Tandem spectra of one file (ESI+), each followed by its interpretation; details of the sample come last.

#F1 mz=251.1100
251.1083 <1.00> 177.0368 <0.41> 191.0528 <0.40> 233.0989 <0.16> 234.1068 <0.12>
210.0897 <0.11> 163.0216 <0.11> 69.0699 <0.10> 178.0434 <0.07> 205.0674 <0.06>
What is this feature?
Losses from the precursor: H2O to 233.0989, C2H6O to 205.0674. By mass alone: 69.0699 C5H9+. Formula candidates: C14H19O2S+ (score 0.27, explains 50%). Eluted at 4.4 min.

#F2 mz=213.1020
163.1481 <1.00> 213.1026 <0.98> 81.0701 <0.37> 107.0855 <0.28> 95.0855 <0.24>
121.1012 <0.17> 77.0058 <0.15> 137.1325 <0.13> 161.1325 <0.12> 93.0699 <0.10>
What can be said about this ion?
By mass alone: 137.1325 C10H17+, 121.1012 C9H13+, 107.0855 C8H11+, 95.0855 C7H11+, 93.0699 C7H9+, 81.0701 C6H9+. Eluted at 4.4 min.

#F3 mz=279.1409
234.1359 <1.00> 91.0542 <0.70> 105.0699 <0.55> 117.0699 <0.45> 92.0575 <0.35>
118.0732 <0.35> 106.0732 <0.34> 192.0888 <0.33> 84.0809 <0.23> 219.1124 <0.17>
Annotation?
By mass alone: 117.0699 C9H9+, 105.0699 C8H9+, 91.0542 C7H7+. Possible markers: 91.0542 (benzyl or tropylium). Eluted at 4.4 min.

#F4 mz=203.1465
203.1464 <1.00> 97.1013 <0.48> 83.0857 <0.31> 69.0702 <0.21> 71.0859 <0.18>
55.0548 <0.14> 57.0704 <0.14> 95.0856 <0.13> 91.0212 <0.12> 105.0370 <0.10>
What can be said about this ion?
C11H23OS+; most likely C11H22OS as [M+H]+. No structure assigned. Estimated probability 0.75. Eluted at 4.4 min.
Fragment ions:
m/z 203.1464 C11H23OS+ (precursor)
m/z 105.0370 C4H9OS+
m/z 97.1013 C7H13+
m/z 95.0856 C7H11+
m/z 91.0212 C3H7OS+
m/z 83.0857 C6H11+
m/z 71.0859 C5H11+
m/z 69.0702 C5H9+
m/z 57.0704 C4H9+
m/z 55.0548 C4H7+

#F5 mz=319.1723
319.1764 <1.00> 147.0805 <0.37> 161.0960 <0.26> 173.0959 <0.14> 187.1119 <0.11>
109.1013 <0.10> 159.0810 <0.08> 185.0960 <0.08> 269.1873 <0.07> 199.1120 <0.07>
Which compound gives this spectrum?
By mass alone: 173.0959 C12H13O+, 109.1013 C8H13+. Eluted at 4.4 min.

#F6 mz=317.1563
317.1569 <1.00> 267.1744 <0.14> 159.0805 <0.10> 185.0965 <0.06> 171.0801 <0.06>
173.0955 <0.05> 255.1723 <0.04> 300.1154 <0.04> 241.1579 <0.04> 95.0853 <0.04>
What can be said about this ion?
Probably not a sample metabolite as such: calcium adduct ion, CaC15H30O2Cl+. Estimated probability 0.53. Eluted at 4.4 min.

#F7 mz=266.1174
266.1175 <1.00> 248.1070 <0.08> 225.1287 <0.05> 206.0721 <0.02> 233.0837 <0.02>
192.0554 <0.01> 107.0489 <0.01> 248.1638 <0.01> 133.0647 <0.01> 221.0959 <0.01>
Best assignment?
Losses from the precursor: H2O to 248.1070. By mass alone: 107.0489 C7H7O+. Eluted at 4.5 min.

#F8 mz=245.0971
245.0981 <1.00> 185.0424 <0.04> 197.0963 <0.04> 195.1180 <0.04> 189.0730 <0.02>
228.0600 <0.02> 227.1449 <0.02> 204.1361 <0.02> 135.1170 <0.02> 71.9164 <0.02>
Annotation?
The ion is C13H18NaOS+. This ion alone may not settle the call. Eluted at 4.5 min.

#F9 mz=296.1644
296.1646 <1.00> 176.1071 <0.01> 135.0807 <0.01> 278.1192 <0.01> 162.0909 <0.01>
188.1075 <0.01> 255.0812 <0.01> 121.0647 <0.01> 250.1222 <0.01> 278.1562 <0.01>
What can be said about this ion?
Best ion formula, uncertain: C19H22NO2+. Estimated probability 0.88. Eluted at 4.5 min.
Fragment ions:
m/z 296.1646 C19H22NO2+ (precursor)
m/z 250.1222 C17H16NO+
m/z 188.1075 C12H14NO+
m/z 176.1071 C11H14NO+
m/z 162.0909 C10H12NO+
m/z 135.0807 C9H11O+
m/z 121.0647 C8H9O+

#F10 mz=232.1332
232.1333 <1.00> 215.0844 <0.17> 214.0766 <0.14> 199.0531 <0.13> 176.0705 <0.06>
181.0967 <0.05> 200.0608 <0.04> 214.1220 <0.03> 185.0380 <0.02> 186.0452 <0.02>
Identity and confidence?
Best ion formula, uncertain: C14H18NO2+. This ion alone may not settle the call. Eluted at 4.5 min.

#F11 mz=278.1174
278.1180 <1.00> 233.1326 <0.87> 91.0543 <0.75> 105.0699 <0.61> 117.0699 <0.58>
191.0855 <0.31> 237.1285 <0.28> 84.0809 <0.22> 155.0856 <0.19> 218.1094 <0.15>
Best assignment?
Best ion formula, uncertain: C10H20N3O4S+. Estimated probability 0.66. Eluted at 4.5 min.
Fragment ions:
m/z 278.1180 C10H20N3O4S+ (precursor)
m/z 191.0855 C7H15N2O2S+
m/z 117.0699 C9H9+
m/z 105.0699 C8H9+
m/z 91.0543 C7H7+
m/z 84.0809 C5H10N+
Candidates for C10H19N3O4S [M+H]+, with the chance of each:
Gln-Met, CSCCC(NC(=O)C(N)CCC(N)=O)C(=O)O, p=0.50
not listed, p=0.50

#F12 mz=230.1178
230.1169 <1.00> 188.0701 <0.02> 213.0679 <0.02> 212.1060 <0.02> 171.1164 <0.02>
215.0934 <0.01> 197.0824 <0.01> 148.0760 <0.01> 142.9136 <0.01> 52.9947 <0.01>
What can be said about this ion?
The ion is C14H16NO2+. Eluted at 4.5 min.

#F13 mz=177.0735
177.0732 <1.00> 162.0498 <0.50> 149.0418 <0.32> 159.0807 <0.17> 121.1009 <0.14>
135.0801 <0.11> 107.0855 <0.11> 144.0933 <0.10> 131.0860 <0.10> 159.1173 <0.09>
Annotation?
Best ion formula, uncertain: C11H13S+. May be an in-source fragment. Estimated probability 0.89. Eluted at 4.5 min.
Fragment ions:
m/z 177.0732 C11H13S+ (precursor)
m/z 162.0498 C10H10S+•
m/z 149.0418 C9H9S+
m/z 144.0933 C11H12+•
m/z 131.0860 C10H11+
m/z 107.0855 C8H11+

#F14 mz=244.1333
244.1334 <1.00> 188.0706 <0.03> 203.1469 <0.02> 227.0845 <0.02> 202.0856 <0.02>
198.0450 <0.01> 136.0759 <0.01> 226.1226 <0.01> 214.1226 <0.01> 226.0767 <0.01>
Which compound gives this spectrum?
Best ion formula, uncertain: C15H18NO2+. Estimated probability 0.87. Eluted at 4.6 min.
Fragment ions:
m/z 244.1334 C15H18NO2+ (precursor)
m/z 226.1226 C15H16NO+
m/z 214.1226 C14H16NO+
m/z 202.0856 C12H12NO2+
m/z 188.0706 C11H10NO2+
m/z 136.0759 C8H10NO+
Candidates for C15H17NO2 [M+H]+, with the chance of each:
2-(3-methylbutylamino)naphthalene-1,4-dione, CC(C)CCNC1=CC(=O)c2ccccc2C1=O, p=0.11
not listed, p=0.89

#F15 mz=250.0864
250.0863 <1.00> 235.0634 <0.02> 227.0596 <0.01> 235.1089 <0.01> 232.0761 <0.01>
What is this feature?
C16H12NO2+; most likely C16H11NO2 as [M+H]+. No structure assigned. Estimated probability 0.81. Eluted at 4.6 min.
Fragment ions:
m/z 250.0863 C16H12NO2+ (precursor)
m/z 235.0634 C15H9NO2+•
m/z 232.0761 C16H10NO+

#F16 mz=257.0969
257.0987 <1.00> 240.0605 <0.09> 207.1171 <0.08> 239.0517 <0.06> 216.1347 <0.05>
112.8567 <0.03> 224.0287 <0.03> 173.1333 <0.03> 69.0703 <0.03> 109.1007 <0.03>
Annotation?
The ion is C14H18NaOS+. This ion alone may not settle the call. Eluted at 4.6 min.

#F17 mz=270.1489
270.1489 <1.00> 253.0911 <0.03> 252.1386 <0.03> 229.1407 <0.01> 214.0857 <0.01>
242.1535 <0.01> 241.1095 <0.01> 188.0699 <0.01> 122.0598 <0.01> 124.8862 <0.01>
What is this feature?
C17H20NO2+; most likely C17H19NO2 as [M+H]+. No structure assigned. Estimated probability 0.86. Eluted at 4.6 min.
Fragment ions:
m/z 270.1489 C17H20NO2+ (precursor)
m/z 252.1386 C17H18NO+
m/z 242.1535 C16H20NO+
m/z 241.1095 C15H15NO2+•
m/z 214.0857 C13H12NO2+
m/z 188.0699 C11H10NO2+
m/z 122.0598 C7H8NO+

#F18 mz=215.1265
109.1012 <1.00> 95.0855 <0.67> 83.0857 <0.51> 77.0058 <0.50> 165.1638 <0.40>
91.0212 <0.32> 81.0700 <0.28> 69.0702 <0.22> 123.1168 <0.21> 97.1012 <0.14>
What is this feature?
By mass alone: 123.1168 C9H15+, 109.1012 C8H13+, 97.1012 C7H13+, 95.0855 C7H11+, 83.0857 C6H11+, 81.0700 C6H9+, 69.0702 C5H9+. Eluted at 4.6 min.

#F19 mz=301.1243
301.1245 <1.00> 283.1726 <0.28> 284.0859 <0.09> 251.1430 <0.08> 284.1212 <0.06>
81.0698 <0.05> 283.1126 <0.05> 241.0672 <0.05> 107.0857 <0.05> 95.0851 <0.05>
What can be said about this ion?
Losses from the precursor: H2O to 283.1126. By mass alone: 107.0857 C8H11+, 81.0698 C6H9+. Eluted at 4.6 min.

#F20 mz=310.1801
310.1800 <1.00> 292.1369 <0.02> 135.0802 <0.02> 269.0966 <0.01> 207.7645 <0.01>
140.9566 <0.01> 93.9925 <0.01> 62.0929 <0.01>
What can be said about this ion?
The ion is C20H24NO2+. A better scan would help confirm this. Eluted at 4.6 min.

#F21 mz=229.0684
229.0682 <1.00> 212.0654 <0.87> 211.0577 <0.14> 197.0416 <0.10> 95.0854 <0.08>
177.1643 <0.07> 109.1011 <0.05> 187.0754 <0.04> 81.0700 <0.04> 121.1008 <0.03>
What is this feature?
C14H13OS+; most likely C14H12OS as [M+H]+. No structure assigned. Estimated probability 0.75. Eluted at 4.6 min.
Fragment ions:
m/z 229.0682 C14H13OS+ (precursor)
m/z 212.0654 C14H12S+•
m/z 211.0577 C14H11S+
m/z 197.0416 C13H9S+
m/z 81.0700 C6H9+
Candidates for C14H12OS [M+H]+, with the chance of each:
2,8-dimethyldibenzothiophene 5-oxide, Cc1ccc2c(c1)-c1cc(C)ccc1S2=O, p=0.16
2-methyl-9H-thioxanthene 10-oxide, Cc1ccc2c(c1)Cc1ccccc1S2=O, p=0.05
2-methylsulfinyl-9H-fluorene, CS(=O)c1ccc2c(c1)Cc1ccccc1-2, p=0.03
3,7-dimethyldibenzothiophene 5-oxide, Cc1ccc2c(c1)S(=O)c1cc(C)ccc1-2, p=0.03
not listed, p=0.73

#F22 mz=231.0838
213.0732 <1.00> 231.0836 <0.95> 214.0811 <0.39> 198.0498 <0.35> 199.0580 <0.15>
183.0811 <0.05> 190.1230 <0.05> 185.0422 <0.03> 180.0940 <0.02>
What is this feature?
C14H15OS+; most likely C14H14OS as [M+H]+. No structure assigned. Estimated probability 0.87. Eluted at 4.7 min.
Fragment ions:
m/z 231.0836 C14H15OS+ (precursor)
m/z 214.0811 C14H14S+•
m/z 213.0732 C14H13S+
m/z 199.0580 C13H11S+
m/z 198.0498 C13H10S+•
m/z 183.0811 C13H11O+

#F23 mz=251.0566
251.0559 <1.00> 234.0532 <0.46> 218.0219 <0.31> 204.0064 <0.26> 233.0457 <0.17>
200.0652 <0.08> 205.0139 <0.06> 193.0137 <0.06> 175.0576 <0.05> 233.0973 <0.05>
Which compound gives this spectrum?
Losses from the precursor: H2O to 233.0457, C2H6O to 205.0139. Formula candidates: C13H15OS2+ (score 0.54, explains 68%). Top candidate: [M+H]+ of C13H14OS2. Under C13H15OS2+: fragment formulas: 233.0457 C13H13S2+, 205.0139 C11H9S2+, 193.0137 C10H9S2+, 175.0576 C11H11S+. Eluted at 4.7 min.

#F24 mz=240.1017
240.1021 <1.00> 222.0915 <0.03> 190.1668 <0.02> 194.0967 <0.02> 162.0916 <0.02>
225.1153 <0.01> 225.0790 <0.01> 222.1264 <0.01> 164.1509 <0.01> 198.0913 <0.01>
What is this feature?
Losses from the precursor: H2O to 222.0915, C2H2O to 198.0913, CH2O2 to 194.0967. Eluted at 4.7 min.

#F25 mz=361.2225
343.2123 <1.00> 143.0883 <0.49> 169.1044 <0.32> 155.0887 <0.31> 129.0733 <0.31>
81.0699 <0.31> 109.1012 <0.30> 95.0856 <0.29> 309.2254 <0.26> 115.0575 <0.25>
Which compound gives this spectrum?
Losses from the precursor: H2O to 343.2123. By mass alone: 109.1012 C8H13+, 95.0856 C7H11+, 81.0699 C6H9+. Eluted at 4.7 min.

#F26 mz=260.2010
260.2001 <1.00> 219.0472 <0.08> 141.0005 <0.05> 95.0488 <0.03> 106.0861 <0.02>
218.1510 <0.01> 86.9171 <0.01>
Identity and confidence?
The ion is C17H26NO+. This ion alone may not settle the call. Eluted at 4.8 min.

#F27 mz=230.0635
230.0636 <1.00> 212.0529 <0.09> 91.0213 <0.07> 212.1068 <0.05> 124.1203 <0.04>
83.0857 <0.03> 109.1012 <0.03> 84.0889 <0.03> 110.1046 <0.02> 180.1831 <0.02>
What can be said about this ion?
Losses from the precursor: H2O to 212.0529. Eluted at 4.8 min.

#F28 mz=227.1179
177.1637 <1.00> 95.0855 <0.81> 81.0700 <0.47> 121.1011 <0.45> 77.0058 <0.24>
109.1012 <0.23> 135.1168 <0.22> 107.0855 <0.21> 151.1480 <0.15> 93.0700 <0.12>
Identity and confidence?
By mass alone: 151.1480 C11H19+, 135.1168 C10H15+, 121.1011 C9H13+, 109.1012 C8H13+, 107.0855 C8H11+, 95.0855 C7H11+, 93.0700 C7H9+, 81.0700 C6H9+. Eluted at 4.8 min.

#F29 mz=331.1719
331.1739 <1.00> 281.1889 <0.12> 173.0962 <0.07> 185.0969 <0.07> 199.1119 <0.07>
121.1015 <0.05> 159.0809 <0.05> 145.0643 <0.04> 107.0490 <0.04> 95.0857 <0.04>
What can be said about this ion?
By mass alone: 121.1015 C9H13+, 107.0490 C7H7O+, 95.0857 C7H11+. Eluted at 4.8 min.

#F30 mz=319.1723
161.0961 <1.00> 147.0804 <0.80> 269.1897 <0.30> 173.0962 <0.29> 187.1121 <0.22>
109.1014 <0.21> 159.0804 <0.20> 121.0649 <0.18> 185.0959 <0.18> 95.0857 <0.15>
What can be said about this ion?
By mass alone: 121.0649 C8H9O+, 109.1014 C8H13+, 95.0857 C7H11+. Formula candidates: C19H27O2S+ (score 0.23, explains 93%). Eluted at 4.8 min.

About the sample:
Source given for the study: environmental samples
Mass spectrometer: Q Exactive
Run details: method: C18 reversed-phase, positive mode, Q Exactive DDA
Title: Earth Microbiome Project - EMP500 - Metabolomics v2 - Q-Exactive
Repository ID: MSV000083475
